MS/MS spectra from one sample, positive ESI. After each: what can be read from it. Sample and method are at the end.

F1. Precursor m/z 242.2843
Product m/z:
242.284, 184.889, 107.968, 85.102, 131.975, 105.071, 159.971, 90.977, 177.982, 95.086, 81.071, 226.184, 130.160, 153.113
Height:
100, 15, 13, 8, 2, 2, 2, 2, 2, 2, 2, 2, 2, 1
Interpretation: Ion formula probably C16H36N+. RT = 315 s

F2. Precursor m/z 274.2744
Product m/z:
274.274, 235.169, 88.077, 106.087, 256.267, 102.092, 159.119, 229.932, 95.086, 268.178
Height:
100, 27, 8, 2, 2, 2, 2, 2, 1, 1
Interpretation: Composition C16H36NO2+; not identified further. RT = 314 s

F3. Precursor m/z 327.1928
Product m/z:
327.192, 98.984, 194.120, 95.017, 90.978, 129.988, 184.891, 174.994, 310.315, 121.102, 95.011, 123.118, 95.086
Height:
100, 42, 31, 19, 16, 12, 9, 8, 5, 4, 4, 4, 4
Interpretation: Composition C19H28NaO3+; not identified further. This ion alone may not settle the call. RT = 307 s

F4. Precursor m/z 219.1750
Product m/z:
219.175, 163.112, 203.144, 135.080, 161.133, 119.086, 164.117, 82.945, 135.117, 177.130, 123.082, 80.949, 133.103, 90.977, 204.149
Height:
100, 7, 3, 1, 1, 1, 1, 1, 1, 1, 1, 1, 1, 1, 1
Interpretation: Ion C15H23O+, likely [M+H]+ of C15H22O; structure open. RT = 318 s.
Peak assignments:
- 119.086 C9H11+ loss of C6H12O
- 135.080 C9H11O+ loss of C6H12
- 135.117 C10H15+ loss of C5H8O
- 161.133 C12H17+ loss of C3H6O
- 163.112 C11H15O+ loss of C4H8
- 203.144 C14H19O+ loss of CH4
- 219.175 precursor

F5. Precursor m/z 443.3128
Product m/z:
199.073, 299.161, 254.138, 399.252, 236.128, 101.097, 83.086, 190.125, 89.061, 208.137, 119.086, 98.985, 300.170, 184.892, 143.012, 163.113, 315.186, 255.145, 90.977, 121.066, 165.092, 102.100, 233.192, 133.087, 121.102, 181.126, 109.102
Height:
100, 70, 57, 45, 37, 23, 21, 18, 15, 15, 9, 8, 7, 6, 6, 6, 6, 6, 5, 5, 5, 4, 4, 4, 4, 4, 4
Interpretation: No confident match or formula. RT = 315 s

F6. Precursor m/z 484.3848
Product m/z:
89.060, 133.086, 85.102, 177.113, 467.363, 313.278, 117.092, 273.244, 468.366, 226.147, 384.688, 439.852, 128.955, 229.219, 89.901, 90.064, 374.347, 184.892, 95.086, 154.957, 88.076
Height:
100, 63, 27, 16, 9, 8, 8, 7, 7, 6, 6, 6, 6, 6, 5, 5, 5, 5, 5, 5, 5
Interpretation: Tentatively CCCCCCCCCCOCCOCCOCCOCCOCCOCCOCCO or a related isomer (C24H50O8, [M+NH4]+). Class: Organooxygen compounds. A better scan would help confirm this. RT = 312 s.
Peak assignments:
- 85.102 C6H13+
- 89.060 C4H9O2+
- 95.086 C7H11+
- 117.092 C6H13O2+
- 133.086 C6H13O3+
- 177.113 C8H17O4+
Ranked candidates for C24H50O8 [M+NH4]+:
- CCCCCCCCCCOCCOCCOCCOCCOCCOCCOCCO, p=0.62
- CC(C)CCCCCCCOCCOCCOCCOCCOCCOCCOCCO, p=0.03
- not listed, p=0.35

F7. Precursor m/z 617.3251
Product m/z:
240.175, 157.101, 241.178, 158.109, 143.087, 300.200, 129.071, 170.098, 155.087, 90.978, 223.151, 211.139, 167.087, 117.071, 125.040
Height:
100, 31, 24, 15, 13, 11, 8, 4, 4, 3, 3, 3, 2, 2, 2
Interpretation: Unassigned. RT = 292 s

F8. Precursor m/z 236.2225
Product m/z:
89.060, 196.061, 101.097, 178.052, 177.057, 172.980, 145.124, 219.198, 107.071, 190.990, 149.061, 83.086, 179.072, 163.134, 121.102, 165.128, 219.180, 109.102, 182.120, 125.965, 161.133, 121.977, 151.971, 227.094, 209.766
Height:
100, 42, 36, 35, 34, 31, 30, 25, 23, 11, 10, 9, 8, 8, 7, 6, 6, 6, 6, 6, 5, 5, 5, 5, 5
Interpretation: Tentatively 1-[2-(2-butoxyethoxy)ethoxy]butane, CCCCOCCOCCOCCCC (C12H26O3, [M+NH4]+). RT = 298 s

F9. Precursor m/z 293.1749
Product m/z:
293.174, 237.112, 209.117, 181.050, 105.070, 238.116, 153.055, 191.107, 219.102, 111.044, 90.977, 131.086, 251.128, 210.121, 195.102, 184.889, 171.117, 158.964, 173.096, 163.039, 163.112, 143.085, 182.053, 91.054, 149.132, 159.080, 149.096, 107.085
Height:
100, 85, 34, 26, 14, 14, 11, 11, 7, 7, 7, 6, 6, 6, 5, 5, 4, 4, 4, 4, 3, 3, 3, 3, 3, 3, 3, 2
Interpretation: Ion C17H25O4+, likely [M+H]+ of C17H24O4; structure open. RT = 316 s.
Peak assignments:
- 105.070 C8H9+ loss of C9H16O4
- 111.044 C6H7O2+ loss of C11H18O2
- 131.086 C10H11+ loss of C7H14O4
- 153.055 C8H9O3+ loss of C9H16O
- 163.039 C9H7O3+ loss of C8H18O
- 171.117 C13H15+ loss of C4H10O4
- 173.096 C12H13O+ loss of C5H12O3
- 181.050 C9H9O4+ loss of C8H16
- 191.107 C12H15O2+ loss of C5H10O2
- 195.102 C11H15O3+ loss of C6H10O
- 209.117 C12H17O3+ loss of C5H8O
- 219.102 C13H15O3+ loss of C4H10O
- 237.112 C13H17O4+ loss of C4H8
- 251.128 C14H19O4+ loss of C3H6
- 293.174 precursor

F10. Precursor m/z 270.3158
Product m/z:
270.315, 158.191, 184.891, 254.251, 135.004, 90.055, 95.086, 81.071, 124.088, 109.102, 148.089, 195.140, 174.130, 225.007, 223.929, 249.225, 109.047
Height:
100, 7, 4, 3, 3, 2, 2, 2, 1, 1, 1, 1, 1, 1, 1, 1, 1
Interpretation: Composition C18H40N+; not identified further. A better scan would help confirm this. RT = 309 s

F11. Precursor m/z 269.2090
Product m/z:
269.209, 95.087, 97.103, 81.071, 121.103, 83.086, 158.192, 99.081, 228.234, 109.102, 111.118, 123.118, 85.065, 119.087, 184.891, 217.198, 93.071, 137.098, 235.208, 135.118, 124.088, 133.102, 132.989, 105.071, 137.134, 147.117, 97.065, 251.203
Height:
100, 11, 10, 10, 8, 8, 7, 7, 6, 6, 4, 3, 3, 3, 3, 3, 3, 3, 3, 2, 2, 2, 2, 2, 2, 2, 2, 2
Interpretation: Not annotated. RT = 313 s

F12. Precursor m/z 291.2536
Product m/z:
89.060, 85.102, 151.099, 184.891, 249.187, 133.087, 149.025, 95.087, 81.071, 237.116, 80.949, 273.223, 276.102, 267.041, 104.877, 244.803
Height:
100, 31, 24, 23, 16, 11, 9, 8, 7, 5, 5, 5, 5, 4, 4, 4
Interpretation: Tentatively 2-[2-(2-decoxyethoxy)ethoxy]ethanol, CCCCCCCCCCOCCOCCOCCO or a related isomer (C16H34O4, [M+H]+). Class: Organooxygen compounds. RT = 313 s.
Peak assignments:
- 81.071 C6H9+
- 85.102 C6H13+
- 95.087 C7H11+ loss of C9H24O4
Ranked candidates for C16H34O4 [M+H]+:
- 2-[2-(2-decoxyethoxy)ethoxy]ethanol, CCCCCCCCCCOCCOCCOCCO, p=0.66
- not listed, p=0.34

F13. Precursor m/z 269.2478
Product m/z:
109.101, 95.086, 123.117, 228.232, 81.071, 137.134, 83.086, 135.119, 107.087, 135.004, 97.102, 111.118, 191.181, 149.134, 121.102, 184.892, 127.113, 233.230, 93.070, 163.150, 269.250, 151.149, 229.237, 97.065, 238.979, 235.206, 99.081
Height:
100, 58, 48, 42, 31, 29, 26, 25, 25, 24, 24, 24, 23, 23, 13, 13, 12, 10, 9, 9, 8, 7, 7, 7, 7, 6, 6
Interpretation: Ion C17H33O2+, likely [M+H]+ of C17H32O2; structure open. RT = 320 s.
Peak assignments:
- 81.071 C6H9+ loss of C11H24O2
- 83.086 C6H11+ loss of C11H22O2
- 93.070 C7H9+ loss of C10H24O2
- 95.086 C7H11+ loss of C10H22O2
- 97.065 C6H9O+ loss of C11H24O
- 97.102 C7H13+ loss of C10H20O2
- 99.081 C6H11O+ loss of C11H22O
- 107.087 C8H11+ loss of C9H22O2
- 109.101 C8H13+ loss of C9H20O2
- 111.118 C8H15+ loss of C9H18O2
- 121.102 C9H13+ loss of C8H20O2
- 123.117 C9H15+ loss of C8H18O2
- 127.113 C8H15O+ loss of C9H18O
- 151.149 C11H19+ loss of C6H14O2
- 235.206 C16H27O+ loss of CH6O
- 269.250 precursor

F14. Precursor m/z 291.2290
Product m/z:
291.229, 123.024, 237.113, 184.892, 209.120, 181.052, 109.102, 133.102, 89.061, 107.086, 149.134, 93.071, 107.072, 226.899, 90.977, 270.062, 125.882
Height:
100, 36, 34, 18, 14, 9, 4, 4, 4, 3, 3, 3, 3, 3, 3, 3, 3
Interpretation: Not annotated. RT = 320 s

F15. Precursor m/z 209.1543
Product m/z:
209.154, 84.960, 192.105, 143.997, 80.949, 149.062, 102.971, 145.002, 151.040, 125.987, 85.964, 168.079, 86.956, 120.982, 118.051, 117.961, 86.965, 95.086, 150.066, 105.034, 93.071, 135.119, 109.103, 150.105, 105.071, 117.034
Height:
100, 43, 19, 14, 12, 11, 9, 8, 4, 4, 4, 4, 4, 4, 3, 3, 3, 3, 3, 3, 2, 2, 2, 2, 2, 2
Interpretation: Ion formula probably C13H21O2+. This spectrum alone may not be enough to confirm it. RT = 295 s

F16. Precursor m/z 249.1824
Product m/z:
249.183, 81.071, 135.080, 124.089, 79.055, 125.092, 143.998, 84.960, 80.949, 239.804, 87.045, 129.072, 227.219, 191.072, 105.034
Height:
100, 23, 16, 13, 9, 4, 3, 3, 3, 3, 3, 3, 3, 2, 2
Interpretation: Ion C14H26NaO2+, likely [M+Na]+ of C14H26O2; structure open. This ion alone may not settle the call. RT = 291 s.
Peak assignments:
- 79.055 C6H7+ loss of C8H19NaO2
- 81.071 C6H9+ loss of C8H17NaO2
- 87.045 C4H7O2+ loss of C10H19Na
- 249.183 precursor

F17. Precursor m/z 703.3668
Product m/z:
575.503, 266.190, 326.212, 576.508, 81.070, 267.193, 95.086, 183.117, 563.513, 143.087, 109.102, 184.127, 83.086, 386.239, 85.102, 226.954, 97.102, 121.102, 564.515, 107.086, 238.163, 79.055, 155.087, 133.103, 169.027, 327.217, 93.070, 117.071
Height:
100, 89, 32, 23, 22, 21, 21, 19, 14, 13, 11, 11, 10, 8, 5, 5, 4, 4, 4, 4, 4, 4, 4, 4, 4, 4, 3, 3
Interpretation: Unassigned. RT = 297 s

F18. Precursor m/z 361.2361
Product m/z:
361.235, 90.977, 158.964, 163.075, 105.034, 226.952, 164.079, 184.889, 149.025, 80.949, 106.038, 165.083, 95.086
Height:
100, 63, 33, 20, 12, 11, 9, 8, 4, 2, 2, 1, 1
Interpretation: Ion formula probably C20H34NaO4+. A better scan would help confirm this. RT = 315 s

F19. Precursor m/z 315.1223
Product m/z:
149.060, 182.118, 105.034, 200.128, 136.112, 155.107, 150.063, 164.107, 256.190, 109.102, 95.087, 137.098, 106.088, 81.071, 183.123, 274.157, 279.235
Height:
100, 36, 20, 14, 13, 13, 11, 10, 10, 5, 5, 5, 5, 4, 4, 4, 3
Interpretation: [M+H]+ of C18H18O5, probably Diethylene glycol dibenzoate, O=C(OCCOCCOC(=O)c1ccccc1)c1ccccc1. RT = 300 s.
Peak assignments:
- 81.071 C6H9+
- 95.087 C7H11+
- 105.034 C7H5O+ benzoyl
- 109.102 C8H13+
- 149.060 C9H9O2+ (piece *CCOC(=O)c1ccccc1)
Ranked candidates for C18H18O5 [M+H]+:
- Diethylene glycol dibenzoate, O=C(OCCOCCOC(=O)c1ccccc1)c1ccccc1, p=0.83
- not listed, p=0.17

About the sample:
Source: Zea mays with Bacillus subtilis
Acquired on: Q-Exactive
Preparation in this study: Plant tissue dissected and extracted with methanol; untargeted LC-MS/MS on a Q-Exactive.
Material: corn plant tissue
Extract: methanol
Treatment: Bacillus subtilis inoculation
Dataset: Corn-Bacillus Interaction V
Tags: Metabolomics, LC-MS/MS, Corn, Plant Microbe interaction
